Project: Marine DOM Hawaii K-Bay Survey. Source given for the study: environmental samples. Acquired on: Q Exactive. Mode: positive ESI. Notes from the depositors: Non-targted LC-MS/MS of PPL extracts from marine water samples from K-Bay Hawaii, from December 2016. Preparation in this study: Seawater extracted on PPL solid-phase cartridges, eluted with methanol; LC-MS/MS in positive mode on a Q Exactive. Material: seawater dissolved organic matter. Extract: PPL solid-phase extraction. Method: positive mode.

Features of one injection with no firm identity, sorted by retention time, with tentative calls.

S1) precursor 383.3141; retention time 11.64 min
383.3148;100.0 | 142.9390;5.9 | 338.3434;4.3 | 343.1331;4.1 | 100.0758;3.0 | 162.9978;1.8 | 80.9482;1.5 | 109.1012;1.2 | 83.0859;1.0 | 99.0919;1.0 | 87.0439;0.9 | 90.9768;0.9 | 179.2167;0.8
Best ion formula, uncertain: C21H44NaO4+. Another ion of the same compound would help confirm this.

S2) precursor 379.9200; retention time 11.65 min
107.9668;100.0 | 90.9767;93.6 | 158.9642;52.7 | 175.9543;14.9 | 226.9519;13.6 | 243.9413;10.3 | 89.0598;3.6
Likely inorganic or metal-containing ion.

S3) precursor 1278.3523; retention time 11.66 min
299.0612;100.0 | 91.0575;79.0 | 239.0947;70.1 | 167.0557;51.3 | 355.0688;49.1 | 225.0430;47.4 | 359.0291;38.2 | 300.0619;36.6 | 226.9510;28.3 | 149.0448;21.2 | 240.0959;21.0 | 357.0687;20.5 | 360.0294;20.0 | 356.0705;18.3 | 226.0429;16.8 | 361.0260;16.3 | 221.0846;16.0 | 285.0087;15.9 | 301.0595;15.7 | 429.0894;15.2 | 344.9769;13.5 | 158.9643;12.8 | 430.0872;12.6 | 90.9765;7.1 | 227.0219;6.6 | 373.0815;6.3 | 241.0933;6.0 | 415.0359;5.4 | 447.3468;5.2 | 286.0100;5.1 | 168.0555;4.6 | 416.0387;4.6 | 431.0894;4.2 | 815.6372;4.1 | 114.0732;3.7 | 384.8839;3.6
Likely siloxane background ion.

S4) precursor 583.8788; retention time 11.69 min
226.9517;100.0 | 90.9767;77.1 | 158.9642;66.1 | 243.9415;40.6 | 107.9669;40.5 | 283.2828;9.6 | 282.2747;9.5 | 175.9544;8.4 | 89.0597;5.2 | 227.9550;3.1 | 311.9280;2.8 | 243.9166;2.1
Likely inorganic or metal-containing ion.

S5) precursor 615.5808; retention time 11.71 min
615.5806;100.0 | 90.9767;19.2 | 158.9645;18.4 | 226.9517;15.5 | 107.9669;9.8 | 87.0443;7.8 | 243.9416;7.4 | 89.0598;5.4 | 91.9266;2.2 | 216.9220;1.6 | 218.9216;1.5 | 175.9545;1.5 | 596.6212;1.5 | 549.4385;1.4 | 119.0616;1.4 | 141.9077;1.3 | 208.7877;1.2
Likely inorganic or metal-containing ion.

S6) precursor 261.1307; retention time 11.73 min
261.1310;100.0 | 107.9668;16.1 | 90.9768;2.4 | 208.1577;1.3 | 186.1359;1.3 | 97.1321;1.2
Formula candidates: C16H21OS+, score 0.20.

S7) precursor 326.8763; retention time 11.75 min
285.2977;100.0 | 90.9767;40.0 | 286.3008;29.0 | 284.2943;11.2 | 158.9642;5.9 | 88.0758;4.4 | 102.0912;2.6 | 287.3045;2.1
Reads as salt cluster ion (C2H6O6Cl2Na4K+).

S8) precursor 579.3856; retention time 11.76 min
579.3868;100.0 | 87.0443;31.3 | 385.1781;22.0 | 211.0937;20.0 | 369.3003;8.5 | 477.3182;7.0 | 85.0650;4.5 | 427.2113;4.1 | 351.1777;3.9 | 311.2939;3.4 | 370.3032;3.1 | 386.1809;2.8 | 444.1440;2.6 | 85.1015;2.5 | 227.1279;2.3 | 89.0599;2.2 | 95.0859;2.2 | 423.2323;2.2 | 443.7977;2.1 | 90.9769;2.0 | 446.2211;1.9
Best ion formula, uncertain: C31H56NaO8+.
